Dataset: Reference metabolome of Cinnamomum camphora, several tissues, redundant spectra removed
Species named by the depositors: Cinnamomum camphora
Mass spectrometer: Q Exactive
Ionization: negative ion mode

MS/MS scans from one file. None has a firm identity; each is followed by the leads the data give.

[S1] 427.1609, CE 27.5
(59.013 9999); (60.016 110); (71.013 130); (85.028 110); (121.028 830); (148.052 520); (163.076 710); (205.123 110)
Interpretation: Best ion formula, uncertain: C20H27O10-. This spectrum alone may not be enough to confirm it.

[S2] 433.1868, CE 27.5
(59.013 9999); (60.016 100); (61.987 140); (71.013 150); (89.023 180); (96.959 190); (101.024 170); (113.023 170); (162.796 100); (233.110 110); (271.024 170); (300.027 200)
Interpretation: Ion C23H29O8-, likely [M-H]- of C23H30O8; structure open.

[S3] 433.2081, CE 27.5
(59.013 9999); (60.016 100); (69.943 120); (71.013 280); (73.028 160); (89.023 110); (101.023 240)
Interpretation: Composition C20H33O10-; not identified further.

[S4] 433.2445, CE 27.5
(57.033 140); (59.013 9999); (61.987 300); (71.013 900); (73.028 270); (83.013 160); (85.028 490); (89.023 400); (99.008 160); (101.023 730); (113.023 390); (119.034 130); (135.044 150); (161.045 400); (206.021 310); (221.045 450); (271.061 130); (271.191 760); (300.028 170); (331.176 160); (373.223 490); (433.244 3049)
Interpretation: Ranked ion formulas (unconfirmed): C22H33N4O5- (score 0.09, explains 83%). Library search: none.

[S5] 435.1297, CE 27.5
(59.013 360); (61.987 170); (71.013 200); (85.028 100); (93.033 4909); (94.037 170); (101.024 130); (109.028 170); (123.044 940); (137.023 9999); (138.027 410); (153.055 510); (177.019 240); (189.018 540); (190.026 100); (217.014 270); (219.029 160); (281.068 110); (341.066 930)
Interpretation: Ion C21H23O10-, likely [M-H]- of C21H24O10; structure open.

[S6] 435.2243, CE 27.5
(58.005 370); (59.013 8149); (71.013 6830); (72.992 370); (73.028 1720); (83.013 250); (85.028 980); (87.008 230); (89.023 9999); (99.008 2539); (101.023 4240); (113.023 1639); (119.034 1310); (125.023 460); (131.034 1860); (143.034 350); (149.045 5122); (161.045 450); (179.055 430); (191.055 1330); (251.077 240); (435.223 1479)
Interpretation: Ranked ion formulas (unconfirmed): C21H31N4O6- (score 0.21, explains 96%). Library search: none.

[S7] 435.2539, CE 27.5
(121.028 530); (135.044 600); (136.052 380) "C8H8O2-•"; (147.044 340); (148.052 600) "C9H8O2-•"; (149.060 230) "C9H9O2-"; (159.045 320) "C10H7O2-"; (160.052 250) "C10H8O2-•"; (161.060 500) "C10H9O2-"; (163.076 450) "C10H11O2-"; (173.060 290) "C11H9O2-"; (174.068 330) "C11H10O2-•"; (187.076 420) "C12H11O2-"; (188.084 240) "C12H12O2-•"; (215.107 350) "C14H15O2-"; (257.155 1369) "C17H21O2-"; (282.090 410) "C17H14O4-•"; (283.171 250) "C19H23O2-"; (284.178 300) "C19H24O2-•"; (297.113 250) "C18H17O4-"; (420.230 390) "C27H32O4-•"; (435.254 9999) "precursor"
Interpretation: Best ion formula, uncertain: C28H35O4-. Estimated probability 0.83.

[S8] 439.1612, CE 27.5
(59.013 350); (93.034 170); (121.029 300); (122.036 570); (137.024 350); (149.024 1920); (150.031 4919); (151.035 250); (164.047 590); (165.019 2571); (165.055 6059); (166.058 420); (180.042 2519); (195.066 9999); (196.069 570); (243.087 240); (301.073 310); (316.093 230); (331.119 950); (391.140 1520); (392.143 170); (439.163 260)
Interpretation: Fragments with one fitting formula: 150.031 C6H4N3O2-, 122.036 C5H4N3O-. Formula: undetermined. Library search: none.

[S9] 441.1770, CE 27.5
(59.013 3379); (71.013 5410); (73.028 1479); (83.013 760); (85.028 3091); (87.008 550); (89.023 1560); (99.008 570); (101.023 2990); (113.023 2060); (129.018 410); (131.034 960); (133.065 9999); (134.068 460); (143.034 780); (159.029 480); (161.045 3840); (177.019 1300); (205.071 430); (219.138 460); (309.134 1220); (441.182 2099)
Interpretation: Mass differences fit C5H8O4 to 309.134. Ranked ion formulas (unconfirmed): C22H25N4O6- (score 0.08, explains 97%). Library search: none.

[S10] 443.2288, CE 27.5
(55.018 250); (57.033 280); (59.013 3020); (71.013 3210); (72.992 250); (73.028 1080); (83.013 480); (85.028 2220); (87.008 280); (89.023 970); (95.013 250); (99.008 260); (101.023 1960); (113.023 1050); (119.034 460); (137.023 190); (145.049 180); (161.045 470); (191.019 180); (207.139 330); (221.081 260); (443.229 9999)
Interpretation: Best ion formula, uncertain: C22H35O9-.

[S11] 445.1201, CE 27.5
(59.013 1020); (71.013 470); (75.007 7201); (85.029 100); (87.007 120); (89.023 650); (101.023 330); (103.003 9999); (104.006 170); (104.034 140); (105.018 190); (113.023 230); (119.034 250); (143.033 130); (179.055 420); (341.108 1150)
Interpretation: Ranked ion formulas (unconfirmed): C16H21N4O11- (score 0.10, explains 95%). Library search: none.

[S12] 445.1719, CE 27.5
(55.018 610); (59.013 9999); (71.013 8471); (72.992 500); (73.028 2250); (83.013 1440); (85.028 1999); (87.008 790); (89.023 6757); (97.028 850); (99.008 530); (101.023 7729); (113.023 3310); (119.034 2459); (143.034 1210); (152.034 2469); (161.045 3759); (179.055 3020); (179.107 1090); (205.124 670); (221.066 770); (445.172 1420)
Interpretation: Ranked ion formulas (unconfirmed): C21H25N4O7- (score 0.08, explains 100%). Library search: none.

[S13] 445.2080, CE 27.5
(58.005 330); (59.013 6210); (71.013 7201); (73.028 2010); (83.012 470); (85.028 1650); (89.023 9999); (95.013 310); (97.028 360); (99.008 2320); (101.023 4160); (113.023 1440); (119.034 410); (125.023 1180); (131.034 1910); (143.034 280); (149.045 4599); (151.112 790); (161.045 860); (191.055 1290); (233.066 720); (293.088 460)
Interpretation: Best ion formula, uncertain: C21H33O10-. This spectrum alone may not be enough to confirm it.

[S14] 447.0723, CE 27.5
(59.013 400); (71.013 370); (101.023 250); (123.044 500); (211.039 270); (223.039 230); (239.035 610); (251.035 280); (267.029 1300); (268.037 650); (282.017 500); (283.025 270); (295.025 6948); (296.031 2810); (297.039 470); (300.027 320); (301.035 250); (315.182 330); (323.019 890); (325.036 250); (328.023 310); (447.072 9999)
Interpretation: [M-H]- of C24H16O9, probably Mururin A, O=c1cc2oc3cc4c(c5oc(O)cc(c2cc1O)c35)CC(O)C(c1ccc(O)c(O)c1)O4. Estimated probability 0.75.
Candidates for C24H16O9 [M-H]-, with the chance of each: Mururin A, O=c1cc2oc3cc4c(c5oc(O)cc(c2cc1O)c35)CC(O)C(c1ccc(O)c(O)c1)O4, p=0.75; something else, p=0.25

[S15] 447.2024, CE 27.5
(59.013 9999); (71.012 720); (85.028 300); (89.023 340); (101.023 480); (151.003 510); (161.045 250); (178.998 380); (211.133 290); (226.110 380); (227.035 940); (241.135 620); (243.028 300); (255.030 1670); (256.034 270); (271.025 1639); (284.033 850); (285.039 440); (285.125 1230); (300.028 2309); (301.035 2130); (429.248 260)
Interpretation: Best ion formula, uncertain: C24H31O8-.

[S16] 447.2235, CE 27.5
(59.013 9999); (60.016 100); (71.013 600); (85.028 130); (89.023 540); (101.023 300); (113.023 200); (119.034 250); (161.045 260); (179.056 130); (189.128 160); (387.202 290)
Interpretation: Best ion formula, uncertain: C21H35O10-. This spectrum alone may not be enough to confirm it.

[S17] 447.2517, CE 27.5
(59.012 170); (78.958 530); (110.984 400); (167.011 160); (185.021 400) "C4H10O6P-"; (279.233 9999) "C18H31O2-"; (280.236 1100); (447.252 480) "precursor"
Interpretation: [M-H]- of C22H41O7P; a weak lead is CCCCCC=CCC=CCCCCCCCC(=O)OCC(O)COP(=O)(O)OC or something close to it. Class: Glycerophospholipids. Estimated probability 0.55.
Candidates for C22H41O7P [M-H]-, with the chance of each: CCCCCC=CCC=CCCCCCCCC(=O)OCC(O)COP(=O)(O)OC, p=0.55; CCCCCC=CCC=CCCCCCCCC(=O)OC(CO)COP(=O)(O)OC (in silico), p=0.06; something else, p=0.39

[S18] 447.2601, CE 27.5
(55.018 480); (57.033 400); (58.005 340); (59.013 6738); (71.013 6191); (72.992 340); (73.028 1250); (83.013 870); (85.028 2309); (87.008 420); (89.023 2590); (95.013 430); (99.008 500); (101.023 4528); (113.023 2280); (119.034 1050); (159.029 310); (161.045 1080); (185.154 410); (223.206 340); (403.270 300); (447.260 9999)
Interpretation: Ranked ion formulas (unconfirmed): C23H35N4O5- (score 0.16, explains 97%). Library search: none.

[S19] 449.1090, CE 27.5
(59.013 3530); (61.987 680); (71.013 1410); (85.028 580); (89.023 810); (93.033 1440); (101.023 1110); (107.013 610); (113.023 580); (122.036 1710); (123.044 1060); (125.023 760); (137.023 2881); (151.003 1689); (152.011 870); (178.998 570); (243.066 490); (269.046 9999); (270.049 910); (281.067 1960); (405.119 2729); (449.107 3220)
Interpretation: Mass differences fit CO2 to 405.119, C6H12O6 to 269.046. Fragments with one fitting formula: 122.036 C5H4N3O-. Formula: undetermined. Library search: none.

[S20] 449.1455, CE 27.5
(59.013 3249); (61.987 590); (71.013 590); (85.028 1190); (87.008 280); (93.033 440); (101.023 410); (109.028 300); (123.044 580); (145.029 290); (151.003 580); (167.034 1260); (187.076 1060) "C12H11O2-"; (191.055 9999) "C7H11O6-"; (192.059 440); (209.045 340); (257.082 1269) "C15H13O4-"; (287.056 590) "C15H11O6-"; (302.034 490); (303.041 300); (359.207 630); (449.146 1789) "precursor"
Interpretation: Best ion formula, uncertain: C22H25O10-. This spectrum alone may not be enough to confirm it. Estimated probability 0.53.

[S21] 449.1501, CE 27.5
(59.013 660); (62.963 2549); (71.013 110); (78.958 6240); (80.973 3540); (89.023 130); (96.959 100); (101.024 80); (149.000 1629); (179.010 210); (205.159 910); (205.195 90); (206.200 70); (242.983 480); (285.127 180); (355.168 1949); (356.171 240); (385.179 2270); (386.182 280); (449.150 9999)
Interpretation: Ion C19H31O8P2-, likely [M-H]- of C19H32O8P2; structure open.

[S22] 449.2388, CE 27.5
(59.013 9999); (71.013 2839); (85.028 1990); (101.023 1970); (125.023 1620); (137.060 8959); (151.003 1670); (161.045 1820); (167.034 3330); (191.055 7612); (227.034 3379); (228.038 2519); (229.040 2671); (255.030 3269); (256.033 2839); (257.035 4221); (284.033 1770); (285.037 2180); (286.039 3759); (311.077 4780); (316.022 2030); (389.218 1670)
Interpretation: Best ion formula, uncertain: C21H37O10-.
